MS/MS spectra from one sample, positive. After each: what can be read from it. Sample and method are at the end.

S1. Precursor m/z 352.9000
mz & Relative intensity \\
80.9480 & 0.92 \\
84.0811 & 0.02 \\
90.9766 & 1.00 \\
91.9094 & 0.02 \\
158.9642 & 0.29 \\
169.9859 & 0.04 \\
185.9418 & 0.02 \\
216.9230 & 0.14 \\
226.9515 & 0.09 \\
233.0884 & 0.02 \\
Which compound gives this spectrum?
Likely inorganic or metal-containing ion. It comes off at 0.3 min.

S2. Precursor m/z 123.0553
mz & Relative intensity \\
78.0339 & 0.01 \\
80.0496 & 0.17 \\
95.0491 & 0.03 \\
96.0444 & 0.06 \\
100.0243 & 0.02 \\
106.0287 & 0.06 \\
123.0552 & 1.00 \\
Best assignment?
Likely Nicotinamide, NC(=O)c1cccnc1 (C6H6N2O, [M+H]+). It comes off at 0.3 min.
Peak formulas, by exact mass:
- m/z 78.0339 C5H4N+ (loss of CH3NO)
- m/z 80.0496 C5H6N+ (loss of HNCO)
- m/z 96.0444 C5H6NO+ (loss of HCN)
- m/z 106.0287 C6H4NO+ (loss of NH3)
- m/z 123.0552 C6H7N2O+ precursor
Chance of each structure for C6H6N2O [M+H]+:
- Nicotinamide, NC(=O)c1cccnc1 (0.80)
- not listed (0.20)

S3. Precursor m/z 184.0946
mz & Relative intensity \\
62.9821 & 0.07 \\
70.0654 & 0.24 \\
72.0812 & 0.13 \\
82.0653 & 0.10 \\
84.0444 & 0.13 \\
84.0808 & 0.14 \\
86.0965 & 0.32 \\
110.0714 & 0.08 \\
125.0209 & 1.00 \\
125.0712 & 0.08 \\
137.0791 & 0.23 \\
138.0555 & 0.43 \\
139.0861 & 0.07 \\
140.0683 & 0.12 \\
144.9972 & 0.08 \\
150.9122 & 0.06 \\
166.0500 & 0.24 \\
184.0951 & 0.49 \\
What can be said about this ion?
[M+Na]+ of C7H15NO3; best candidate, uncertain: Carnitine, C[N+](C)(C)CC(O)CC(=O)O. It comes off at 0.3 min.
Peak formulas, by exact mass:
- m/z 70.0654 C4H8N+
- m/z 72.0812 C4H10N+
- m/z 82.0653 C5H8N+
- m/z 84.0444 C4H6NO+
- m/z 84.0808 C5H10N+
- m/z 86.0965 C5H12N+ (loss of C2H3NaO3)
- m/z 125.0209 C4H6NaO3+ (loss of C3H9N)
- m/z 140.0683 C5H11NNaO2+ (loss of C2H4O)
- m/z 184.0951 C7H15NNaO3+ precursor
Chance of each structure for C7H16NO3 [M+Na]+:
- Carnitine, C[N+](C)(C)CC(O)CC(=O)O (0.57)
- not listed (0.43)

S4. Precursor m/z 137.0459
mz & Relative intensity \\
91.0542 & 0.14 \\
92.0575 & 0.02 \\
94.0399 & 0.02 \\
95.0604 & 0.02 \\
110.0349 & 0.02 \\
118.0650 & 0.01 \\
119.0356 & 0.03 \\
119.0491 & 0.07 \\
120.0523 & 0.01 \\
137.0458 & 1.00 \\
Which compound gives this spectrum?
Composition C5H5N4O+; not identified further. It comes off at 0.3 min.

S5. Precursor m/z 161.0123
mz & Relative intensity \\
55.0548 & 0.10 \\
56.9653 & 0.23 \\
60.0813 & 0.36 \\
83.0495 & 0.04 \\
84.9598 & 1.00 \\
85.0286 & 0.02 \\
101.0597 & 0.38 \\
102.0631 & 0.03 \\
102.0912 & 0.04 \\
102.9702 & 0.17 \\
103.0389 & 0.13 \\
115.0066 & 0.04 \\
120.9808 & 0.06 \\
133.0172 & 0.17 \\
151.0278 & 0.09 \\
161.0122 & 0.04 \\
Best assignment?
Probably not a sample metabolite as such: calcium adduct ion, CaC4H9O4+. It comes off at 0.4 min.

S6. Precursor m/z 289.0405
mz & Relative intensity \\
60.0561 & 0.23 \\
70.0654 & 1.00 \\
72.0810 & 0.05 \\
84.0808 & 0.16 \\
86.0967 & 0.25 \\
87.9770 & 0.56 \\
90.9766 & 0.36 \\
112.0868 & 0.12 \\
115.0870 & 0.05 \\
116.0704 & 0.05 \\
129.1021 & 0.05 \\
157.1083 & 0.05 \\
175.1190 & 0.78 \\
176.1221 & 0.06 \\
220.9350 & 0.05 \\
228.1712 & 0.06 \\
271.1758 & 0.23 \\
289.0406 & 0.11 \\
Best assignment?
By mass alone: 86.0967 C5H12N+, 84.0808 C5H10N+, 70.0654 C4H8N+. Possible markers: 86.0967 (leucine or isoleucine immonium), 84.0808 (lysine or pipecolate immonium), 70.0654 (proline immonium). It comes off at 0.4 min.

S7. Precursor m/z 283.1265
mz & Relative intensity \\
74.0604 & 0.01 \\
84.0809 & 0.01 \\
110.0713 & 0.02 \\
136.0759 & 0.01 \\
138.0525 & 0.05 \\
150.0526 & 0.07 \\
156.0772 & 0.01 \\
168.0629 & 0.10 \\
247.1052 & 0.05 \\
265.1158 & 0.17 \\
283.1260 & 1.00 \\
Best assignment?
Tentative composition C11H20N2NaO5+. Class: Carboxylic acids and derivatives. It comes off at 0.4 min.
Peak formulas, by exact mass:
- m/z 74.0604 C3H8NO+
- m/z 84.0809 C5H10N+
- m/z 138.0525 C5H9NNaO2+
- m/z 150.0526 C6H9NNaO2+
- m/z 168.0629 C6H11NNaO3+
- m/z 265.1158 C11H18N2NaO4+ (loss of H2O)
- m/z 283.1260 C11H20N2NaO5+ precursor

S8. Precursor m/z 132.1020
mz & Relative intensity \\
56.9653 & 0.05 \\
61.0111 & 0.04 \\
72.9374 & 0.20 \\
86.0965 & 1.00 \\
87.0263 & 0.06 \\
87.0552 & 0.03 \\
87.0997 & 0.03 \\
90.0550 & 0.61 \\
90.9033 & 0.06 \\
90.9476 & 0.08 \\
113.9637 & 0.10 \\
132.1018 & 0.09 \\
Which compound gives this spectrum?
Likely formula C6H13NO2 ([M+H]+, ion C6H14NO2+). Class: Carboxylic acids and derivatives. A better scan would help confirm this. It comes off at 0.4 min.
Peak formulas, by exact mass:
- m/z 86.0965 C5H12N+ (loss of CH2O2)
- m/z 90.0550 C3H8NO2+ (loss of C3H6)
- m/z 132.1018 C6H14NO2+ precursor
Chance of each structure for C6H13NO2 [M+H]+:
- 2-(propan-2-ylamino)propanoic acid, CC(C)NC(C)C(=O)O (0.23)
- Leucine, CC(C)CC(N)C(=O)O (0.07)
- not listed (0.70)

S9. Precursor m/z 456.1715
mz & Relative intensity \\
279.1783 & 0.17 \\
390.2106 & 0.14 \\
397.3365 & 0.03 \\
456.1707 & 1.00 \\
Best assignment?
Likely formula C17H31N5O4S2 ([M+Na]+, ion C17H31N5NaO4S2+). This ion alone may not settle the call. It comes off at 0.4 min.
Peak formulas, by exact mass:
- m/z 279.1783 C12H24N4NaO2+
- m/z 390.2106 C17H29N5NaO4+ (loss of H2S2)
- m/z 456.1707 C17H31N5NaO4S2+ precursor

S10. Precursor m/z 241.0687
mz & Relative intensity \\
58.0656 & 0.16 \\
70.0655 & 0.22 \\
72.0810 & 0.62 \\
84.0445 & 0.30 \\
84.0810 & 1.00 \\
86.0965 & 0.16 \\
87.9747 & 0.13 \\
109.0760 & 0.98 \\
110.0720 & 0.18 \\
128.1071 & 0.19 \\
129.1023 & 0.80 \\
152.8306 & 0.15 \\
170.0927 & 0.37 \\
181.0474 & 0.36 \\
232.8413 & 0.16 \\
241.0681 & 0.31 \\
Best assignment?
Mass differences fit C2H4O2 to 181.0474. By mass alone: 109.0760 C6H9N2+, 84.0445 C4H6NO+, 70.0655 C4H8N+, 58.0656 C3H8N+. Possible markers: 84.0445 (glutamate or glutamine fragment), 70.0655 (proline immonium). It comes off at 0.4 min.

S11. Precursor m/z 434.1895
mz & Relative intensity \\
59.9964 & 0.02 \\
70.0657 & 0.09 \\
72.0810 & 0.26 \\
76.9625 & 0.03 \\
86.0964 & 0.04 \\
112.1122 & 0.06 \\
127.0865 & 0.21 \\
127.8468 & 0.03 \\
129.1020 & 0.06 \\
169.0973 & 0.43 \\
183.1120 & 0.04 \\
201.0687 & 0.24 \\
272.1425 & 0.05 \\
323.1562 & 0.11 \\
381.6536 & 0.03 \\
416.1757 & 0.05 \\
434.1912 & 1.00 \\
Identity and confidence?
Tentative composition C17H32N5O4S2+. It comes off at 0.4 min.
Peak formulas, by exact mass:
- m/z 70.0657 C4H8N+
- m/z 72.0810 C4H10N+
- m/z 86.0964 C5H12N+
- m/z 112.1122 C7H14N+
- m/z 127.0865 C6H11N2O+
- m/z 129.1020 C6H13N2O+
- m/z 169.0973 C8H13N2O2+
- m/z 183.1120 C9H15N2O2+
- m/z 272.1425 C12H22N3O2S+
- m/z 323.1562 C12H27N4O2S2+
- m/z 434.1912 C17H32N5O4S2+ precursor

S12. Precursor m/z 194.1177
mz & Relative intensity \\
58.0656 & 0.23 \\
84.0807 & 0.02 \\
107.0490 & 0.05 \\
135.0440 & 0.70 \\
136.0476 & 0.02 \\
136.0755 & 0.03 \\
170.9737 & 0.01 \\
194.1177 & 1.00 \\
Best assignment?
[M]+ of C11H16NO2; best candidate, uncertain: (4-carboxyphenyl)methyl-trimethylazanium, C[N+](C)(C)Cc1ccc(C(=O)O)cc1. It comes off at 0.4 min.
Peak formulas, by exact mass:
- m/z 58.0656 C3H8N+
- m/z 107.0490 C7H7O+ (loss of C4H9NO)
- m/z 135.0440 C8H7O2+ (loss of C3H9N)
- m/z 194.1177 C11H16NO2+ precursor
Chance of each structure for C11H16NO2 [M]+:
- (4-carboxyphenyl)methyl-trimethylazanium, C[N+](C)(C)Cc1ccc(C(=O)O)cc1 (0.57)
- (3-carboxyphenyl)methyl-trimethylazanium, C[N+](C)(C)Cc1cccc(C(=O)O)c1 (0.06)
- not listed (0.37)

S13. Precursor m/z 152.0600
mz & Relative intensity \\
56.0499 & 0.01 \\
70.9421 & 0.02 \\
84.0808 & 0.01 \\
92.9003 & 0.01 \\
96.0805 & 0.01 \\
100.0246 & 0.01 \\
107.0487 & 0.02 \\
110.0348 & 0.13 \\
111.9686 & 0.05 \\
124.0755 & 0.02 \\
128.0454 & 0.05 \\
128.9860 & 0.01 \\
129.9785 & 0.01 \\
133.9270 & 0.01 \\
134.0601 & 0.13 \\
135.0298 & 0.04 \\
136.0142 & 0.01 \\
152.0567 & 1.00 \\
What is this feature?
By mass alone: 56.0499 C3H6N+. It comes off at 0.4 min.

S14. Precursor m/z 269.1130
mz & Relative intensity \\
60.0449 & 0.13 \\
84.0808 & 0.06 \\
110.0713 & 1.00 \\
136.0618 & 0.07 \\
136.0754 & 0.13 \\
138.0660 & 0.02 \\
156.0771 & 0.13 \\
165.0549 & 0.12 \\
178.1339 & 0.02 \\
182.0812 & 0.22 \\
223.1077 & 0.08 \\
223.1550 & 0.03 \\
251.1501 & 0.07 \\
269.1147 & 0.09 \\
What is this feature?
Tentatively Ser-Tyr, NC(CO)C(=O)NC(Cc1ccc(O)cc1)C(=O)O or a related isomer (C12H16N2O5, [M+H]+). It comes off at 0.4 min.

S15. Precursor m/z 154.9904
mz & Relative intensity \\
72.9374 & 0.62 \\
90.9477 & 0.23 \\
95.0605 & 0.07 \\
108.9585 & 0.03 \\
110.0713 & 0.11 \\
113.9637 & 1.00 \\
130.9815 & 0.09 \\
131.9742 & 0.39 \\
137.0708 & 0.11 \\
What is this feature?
Likely inorganic or metal-containing ion. It comes off at 0.4 min.

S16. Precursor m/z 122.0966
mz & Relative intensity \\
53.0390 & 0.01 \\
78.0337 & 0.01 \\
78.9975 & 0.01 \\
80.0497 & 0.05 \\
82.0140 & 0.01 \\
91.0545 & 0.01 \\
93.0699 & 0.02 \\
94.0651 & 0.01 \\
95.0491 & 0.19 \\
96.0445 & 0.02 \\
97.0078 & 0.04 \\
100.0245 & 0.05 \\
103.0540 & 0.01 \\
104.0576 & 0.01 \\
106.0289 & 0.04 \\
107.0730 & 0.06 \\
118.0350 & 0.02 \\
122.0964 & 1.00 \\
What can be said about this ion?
Likely formula C8H11N ([M+H]+, ion C8H12N+). It comes off at 0.4 min.

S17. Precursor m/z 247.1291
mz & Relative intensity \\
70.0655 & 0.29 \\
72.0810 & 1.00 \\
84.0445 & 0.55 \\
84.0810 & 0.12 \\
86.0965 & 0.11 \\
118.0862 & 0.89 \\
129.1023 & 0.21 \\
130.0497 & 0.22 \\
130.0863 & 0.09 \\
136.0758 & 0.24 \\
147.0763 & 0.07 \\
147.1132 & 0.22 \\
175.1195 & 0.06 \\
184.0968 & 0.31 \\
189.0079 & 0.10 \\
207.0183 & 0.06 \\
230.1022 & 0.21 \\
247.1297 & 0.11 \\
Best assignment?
[M+H]+ of C10H18N2O5; best candidate, uncertain: gamma-glutamylvaline, CC(C)C(NC(=O)CCC(N)C(=O)O)C(=O)O. Class: Carboxylic acids and derivatives. It comes off at 0.5 min.
Peak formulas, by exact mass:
- m/z 70.0655 C4H8N+
- m/z 72.0810 C4H10N+
- m/z 84.0445 C4H6NO+
- m/z 84.0810 C5H10N+
- m/z 86.0965 C5H12N+
- m/z 118.0862 C5H12NO2+
- m/z 129.1023 C6H13N2O+
- m/z 130.0497 C5H8NO3+
- m/z 130.0863 C6H12NO2+
- m/z 136.0758 C8H10NO+
- m/z 147.0763 C5H11N2O3+
- m/z 147.1132 C6H15N2O2+
- m/z 184.0968 C9H14NO3+ (loss of CH5NO2)
- m/z 230.1022 C10H16NO5+ (loss of NH3)
- m/z 247.1297 C10H19N2O5+ precursor
Chance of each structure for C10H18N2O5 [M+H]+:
- gamma-glutamylvaline, CC(C)C(NC(=O)CCC(N)C(=O)O)C(=O)O (0.67)
- 2-amino-5-[[(1S)-1-carboxybutyl]amino]-5-oxopentanoic acid, CCCC(NC(=O)CCC(N)C(=O)O)C(=O)O (0.04)
- not listed (0.29)

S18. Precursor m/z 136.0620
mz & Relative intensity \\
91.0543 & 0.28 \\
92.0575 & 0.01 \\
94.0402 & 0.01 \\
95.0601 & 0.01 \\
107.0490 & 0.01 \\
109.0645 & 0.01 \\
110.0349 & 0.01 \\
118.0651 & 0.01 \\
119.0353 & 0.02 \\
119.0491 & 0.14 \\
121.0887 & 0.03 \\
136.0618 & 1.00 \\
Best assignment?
Composition C5H6N5+; not identified further. It comes off at 0.5 min.

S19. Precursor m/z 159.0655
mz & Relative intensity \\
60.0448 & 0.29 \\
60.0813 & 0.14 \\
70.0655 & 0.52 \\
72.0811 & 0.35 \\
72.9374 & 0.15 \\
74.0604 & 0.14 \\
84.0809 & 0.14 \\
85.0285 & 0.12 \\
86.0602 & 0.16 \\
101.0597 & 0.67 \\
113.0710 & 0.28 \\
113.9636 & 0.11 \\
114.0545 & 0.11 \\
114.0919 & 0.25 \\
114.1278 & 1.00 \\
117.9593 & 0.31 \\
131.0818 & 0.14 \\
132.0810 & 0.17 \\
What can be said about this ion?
By mass alone: 113.0710 C5H9N2O+, 86.0602 C4H8NO+, 85.0285 C4H5O2+. It comes off at 0.5 min.

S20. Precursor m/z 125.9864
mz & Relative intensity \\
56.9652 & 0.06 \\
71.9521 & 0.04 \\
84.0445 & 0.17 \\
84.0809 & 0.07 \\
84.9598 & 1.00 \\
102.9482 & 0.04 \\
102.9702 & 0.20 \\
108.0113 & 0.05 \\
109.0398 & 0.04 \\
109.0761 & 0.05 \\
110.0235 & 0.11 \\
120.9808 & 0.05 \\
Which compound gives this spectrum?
Probably not a sample metabolite as such: calcium adduct ion, CaC3H4NO2+. It comes off at 0.5 min.

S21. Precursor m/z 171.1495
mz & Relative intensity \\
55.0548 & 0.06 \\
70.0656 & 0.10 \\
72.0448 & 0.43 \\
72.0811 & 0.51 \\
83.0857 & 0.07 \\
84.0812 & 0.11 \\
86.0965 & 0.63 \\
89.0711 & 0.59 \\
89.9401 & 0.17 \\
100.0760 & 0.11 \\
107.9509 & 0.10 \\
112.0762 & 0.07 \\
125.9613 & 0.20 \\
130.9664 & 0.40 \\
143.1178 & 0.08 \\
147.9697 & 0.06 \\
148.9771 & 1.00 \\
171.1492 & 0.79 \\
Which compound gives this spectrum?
Tentative composition C9H19N2O+. It comes off at 0.5 min.
Peak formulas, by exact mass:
- m/z 55.0548 C4H7+
- m/z 70.0656 C4H8N+
- m/z 72.0448 C3H6NO+ (loss of C6H13N)
- m/z 72.0811 C4H10N+ (loss of C5H9NO)
- m/z 83.0857 C6H11+ (loss of C3H8N2O)
- m/z 84.0812 C5H10N+ (loss of C4H9NO)
- m/z 86.0965 C5H12N+ (loss of C4H7NO)
- m/z 89.0711 C3H9N2O+ (loss of C6H10)
- m/z 100.0760 C5H10NO+ (loss of C4H9N)
- m/z 112.0762 C6H10NO+ (loss of C3H9N)
- m/z 143.1178 C7H15N2O+ (loss of C2H4)
- m/z 171.1492 C9H19N2O+ precursor

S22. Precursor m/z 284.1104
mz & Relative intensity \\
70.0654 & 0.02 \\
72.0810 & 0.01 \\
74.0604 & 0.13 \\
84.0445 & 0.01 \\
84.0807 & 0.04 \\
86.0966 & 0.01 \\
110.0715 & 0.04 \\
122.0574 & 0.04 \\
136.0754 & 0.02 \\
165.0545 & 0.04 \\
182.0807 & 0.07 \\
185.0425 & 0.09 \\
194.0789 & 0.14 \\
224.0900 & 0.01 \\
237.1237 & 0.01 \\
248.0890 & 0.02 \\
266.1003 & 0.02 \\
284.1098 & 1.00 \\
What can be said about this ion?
Tentative composition C11H19NNaO6+. This ion alone may not settle the call. It comes off at 0.5 min.
Peak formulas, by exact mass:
- m/z 70.0654 C4H8N+
- m/z 72.0810 C4H10N+
- m/z 74.0604 C3H8NO+
- m/z 84.0445 C4H6NO+
- m/z 84.0807 C5H10N+
- m/z 86.0966 C5H12N+
- m/z 122.0574 C5H9NNaO+
- m/z 136.0754 C8H10NO+
- m/z 165.0545 C9H9O3+
- m/z 182.0807 C9H12NO3+
- m/z 185.0425 C6H10NaO5+ (loss of C5H9NO)
- m/z 194.0789 C8H13NNaO3+ (loss of C3H6O3)
- m/z 224.0900 C9H15NNaO4+ (loss of C2H4O2)
- m/z 266.1003 C11H17NNaO5+ (loss of H2O)
- m/z 284.1098 C11H19NNaO6+ precursor

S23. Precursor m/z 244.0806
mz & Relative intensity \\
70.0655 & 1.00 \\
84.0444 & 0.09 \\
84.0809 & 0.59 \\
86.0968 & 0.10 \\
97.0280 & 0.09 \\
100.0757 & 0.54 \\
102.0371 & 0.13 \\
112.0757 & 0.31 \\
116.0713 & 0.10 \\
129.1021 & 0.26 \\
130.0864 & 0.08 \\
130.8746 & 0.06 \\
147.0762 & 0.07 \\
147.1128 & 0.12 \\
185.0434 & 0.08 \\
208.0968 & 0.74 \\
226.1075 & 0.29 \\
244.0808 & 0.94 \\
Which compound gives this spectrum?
Tentative composition C8H15NNaO6+. The call may need more than this one scan. It comes off at 0.5 min.
Peak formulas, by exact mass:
- m/z 70.0655 C4H8N+
- m/z 84.0444 C4H6NO+
- m/z 84.0809 C5H10N+
- m/z 86.0968 C5H12N+
- m/z 97.0280 C5H5O2+
- m/z 100.0757 C5H10NO+
- m/z 112.0757 C6H10NO+
- m/z 116.0713 C5H10NO2+
- m/z 130.0864 C6H12NO2+
- m/z 185.0434 C8H9O5+ (loss of H6NNaO)
- m/z 244.0808 C8H15NNaO6+ precursor
Chance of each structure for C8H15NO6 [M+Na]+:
- CN(C=O)C1C(O)OC(CO)C(O)C1O (0.11)
- N-acetylglucosamine, CC(=O)NC1C(O)OC(CO)C(O)C1O (0.04)
- not listed (0.85)

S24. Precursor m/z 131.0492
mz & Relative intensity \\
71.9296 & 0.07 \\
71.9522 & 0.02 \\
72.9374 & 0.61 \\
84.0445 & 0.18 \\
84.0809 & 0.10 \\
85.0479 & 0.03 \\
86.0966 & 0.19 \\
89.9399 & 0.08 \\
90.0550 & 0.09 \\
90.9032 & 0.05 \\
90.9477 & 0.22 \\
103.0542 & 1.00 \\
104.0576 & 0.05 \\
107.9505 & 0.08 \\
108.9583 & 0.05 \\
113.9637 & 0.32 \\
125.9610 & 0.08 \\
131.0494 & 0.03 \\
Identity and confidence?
Mass differences fit CO to 103.0542. By mass alone: 103.0542 C8H7+, 84.0809 C5H10N+. It comes off at 0.5 min.

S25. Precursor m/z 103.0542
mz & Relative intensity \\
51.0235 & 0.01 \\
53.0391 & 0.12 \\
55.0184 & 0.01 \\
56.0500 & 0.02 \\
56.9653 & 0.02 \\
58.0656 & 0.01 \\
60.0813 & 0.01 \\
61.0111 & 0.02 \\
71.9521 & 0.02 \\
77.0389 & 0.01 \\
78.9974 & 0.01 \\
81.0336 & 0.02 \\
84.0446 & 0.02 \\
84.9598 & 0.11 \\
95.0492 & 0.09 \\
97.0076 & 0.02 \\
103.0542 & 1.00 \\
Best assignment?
Composition C8H7+; not identified further. A better scan would help confirm this. It comes off at 0.5 min.

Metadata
Organism or sample type: Rattus
Mass spectrometer: Q Exactive
Preparation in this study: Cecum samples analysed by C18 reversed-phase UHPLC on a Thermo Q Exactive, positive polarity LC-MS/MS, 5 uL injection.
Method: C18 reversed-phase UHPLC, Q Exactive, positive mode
Material: cecum
Study: SEED - Rat Cecum
